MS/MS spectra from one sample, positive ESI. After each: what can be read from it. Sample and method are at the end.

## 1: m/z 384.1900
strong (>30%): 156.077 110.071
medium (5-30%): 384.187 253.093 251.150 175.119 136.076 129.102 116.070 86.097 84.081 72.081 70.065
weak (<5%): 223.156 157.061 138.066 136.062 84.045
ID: Low-mass fragments fit 156.077 C6H10N3O2+, 136.076 C8H10NO+, 116.070 C5H10NO2+, 110.071 C5H8N3+, 86.097 C5H12N+, 84.081 C5H10N+, 72.081 C4H10N+, 70.065 C4H8N+. Possible markers: 110.071 (histidine immonium), 70.065 (proline immonium). Tentative formulas, best first: C21H26N3O4+ (81% of fragment height). tR 0.4 min.

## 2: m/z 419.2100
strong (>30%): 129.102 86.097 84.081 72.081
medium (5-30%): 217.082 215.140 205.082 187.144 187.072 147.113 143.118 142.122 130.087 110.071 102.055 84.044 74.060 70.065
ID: Low-mass fragments fit 147.113 C6H15N2O2+, 143.118 C7H15N2O+, 142.122 C8H16NO+, 130.087 C6H12NO2+, 110.071 C5H8N3+, 102.055 C4H8NO2+, 86.097 C5H12N+, 84.081 C5H10N+, 84.044 C4H6NO+, 74.060 C3H8NO+, 72.081 C4H10N+, 70.065 C4H8N+. Possible markers: 86.097 (leucine or isoleucine immonium), 84.081 (lysine or pipecolate immonium), 84.044 (glutamate or glutamine fragment). tR 0.4 min.

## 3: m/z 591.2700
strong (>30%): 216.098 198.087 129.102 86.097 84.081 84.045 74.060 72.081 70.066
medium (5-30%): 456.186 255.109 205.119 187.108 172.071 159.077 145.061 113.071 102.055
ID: Low-mass fragments fit 172.071 C6H10N3O3+, 159.077 C6H11N2O3+, 145.061 C5H9N2O3+, 113.071 C5H9N2O+, 102.055 C4H8NO2+, 86.097 C5H12N+, 84.081 C5H10N+, 84.045 C4H6NO+, 74.060 C3H8NO+, 72.081 C4H10N+, 70.066 C4H8N+. Possible markers: 84.081 (lysine or pipecolate immonium), 84.045 (glutamate or glutamine fragment), 70.066 (proline immonium). tR 0.4 min.

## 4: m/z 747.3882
strong (>30%): 262.140 185.165 [C10H21N2O+] 147.112 [C6H15N2O2+] 145.061 [C5H9N2O3+] 130.086 [C6H12NO2+] 129.102 102.055 [C4H8NO2+] 86.096 [C5H12N+] 84.081 [C5H10N+] 72.081 [C4H10N+]
medium (5-30%): 747.389 [C31H55N8O13+ (precursor)] 535.235 [C20H35N6O11+] 373.172 245.077 [C9H13N2O6+] 244.130 226.119 [C10H16N3O3+] 213.160 [C11H21N2O2+] 187.071 [C7H11N2O4+]
ID: [M+H]+ of C31H54N8O13; a weak lead is CC(C)CC(NC(=O)C(N)C(C)C)C(=O)NC(CO)C(=O)NCC(=O)NC(CCC(=O)O)C(=O)NC(CC(=O)O)C(=O)NC(CCCCN)C(=O)O or something close to it. tR 0.4 min.
Chance of each structure for C31H54N8O13 [M+H]+: CC(C)CC(NC(=O)C(N)C(C)C)C(=O)NC(CO)C(=O)NCC(=O)NC(CCC(=O)O)C(=O)NC(CC(=O)O)C(=O)NC(CCCCN)C(=O)O, p=0.33; something else, p=0.67

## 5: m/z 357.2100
strong (>30%): 183.149 [C10H19N2O+] 129.102 84.081 [C5H10N+] 70.065 [C4H8N+]
medium (5-30%): 357.214 [C16H29N4O5+ (precursor)] 244.165 [C11H22N3O3+] 229.155 [C11H21N2O3+] 211.144 [C11H19N2O2+] 169.133 [C9H17N2O+] 156.077 [C6H10N3O2+] 147.113 [C6H15N2O2+] 147.076 [C5H11N2O3+] 130.086 [C6H12NO2+] 130.050 [C5H8NO3+] 110.071 [C5H8N3+] 86.096 [C5H12N+] 84.044 [C4H6NO+] 72.081 [C4H10N+]
ID: Ion formula probably C16H29N4O5+. tR 0.4 min.

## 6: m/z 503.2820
strong (>30%): 129.102 86.096 [C5H12N+] 84.081 [C5H10N+] 72.081 [C4H10N+] 70.065 [C4H8N+]
medium (5-30%): 258.145 [C11H20N3O4+] 201.124 [C9H17N2O3+] 200.140 [C9H18N3O2+] 175.119 [C6H15N4O2+] 147.113 [C6H15N2O2+] 147.076 [C5H11N2O3+] 130.086 [C6H12NO2+] 130.050 [C5H8NO3+] 129.066 [C5H9N2O2+] 102.055 [C4H8NO2+] 101.071 [C4H9N2O+] 84.045 [C4H6NO+] 74.060 [C3H8NO+]
ID: Ion formula probably C21H39N6O8+. Another ion of the same compound would help confirm this. tR 0.4 min.

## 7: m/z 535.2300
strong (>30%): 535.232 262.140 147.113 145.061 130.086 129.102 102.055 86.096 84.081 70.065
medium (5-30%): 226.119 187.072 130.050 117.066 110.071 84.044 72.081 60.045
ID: Low-mass fragments fit 147.113 C6H15N2O2+, 145.061 C5H9N2O3+, 130.086 C6H12NO2+, 130.050 C5H8NO3+, 117.066 C4H9N2O2+, 110.071 C5H8N3+, 102.055 C4H8NO2+, 86.096 C5H12N+, 84.081 C5H10N+, 84.044 C4H6NO+, 72.081 C4H10N+, 70.065 C4H8N+, 60.045 C2H6NO+. Possible markers: 110.071 (histidine immonium), 86.096 (leucine or isoleucine immonium), 84.081 (lysine or pipecolate immonium). tR 0.4 min.

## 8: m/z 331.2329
strong (>30%): 157.134 [C8H17N2O+] 147.113 [C6H15N2O2+] 147.076 [C5H11N2O3+] 143.118 [C7H15N2O+] 130.086 [C6H12NO2+] 130.050 [C5H8NO3+] 129.102 86.096 [C5H12N+] 84.081 [C5H10N+] 72.081 [C4H10N+] 70.065 [C4H8N+]
medium (5-30%): 175.119 [C6H15N4O2+] 171.113 [C8H15N2O2+] 161.092 [C6H13N2O3+] 136.062 116.071 [C5H10NO2+] 84.045 [C4H6NO+] 74.060 [C3H8NO+]
ID: [M+H]+ of C15H30N4O4; a weak lead is alanylisoleucyllysine, CCC(C)C(NC(=O)C(C)N)C(=O)NC(CCCCN)C(=O)O or something close to it. tR 0.4 min.
Chance of each structure for C15H30N4O4 [M+H]+: alanylisoleucyllysine, CCC(C)C(NC(=O)C(C)N)C(=O)NC(CCCCN)C(=O)O, p=0.08; alanylleucyllysine, CC(C)CC(NC(=O)C(C)N)C(=O)NC(CCCCN)C(=O)O, p=0.06; something else, p=0.86

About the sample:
Organism: Mus musculus
MS platform: Q Exactive
Extract: methanol-water (1:1)
Method: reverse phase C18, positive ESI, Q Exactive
Title: ABX 3D Mouse Plates 1-16
Keywords: 3DMouse
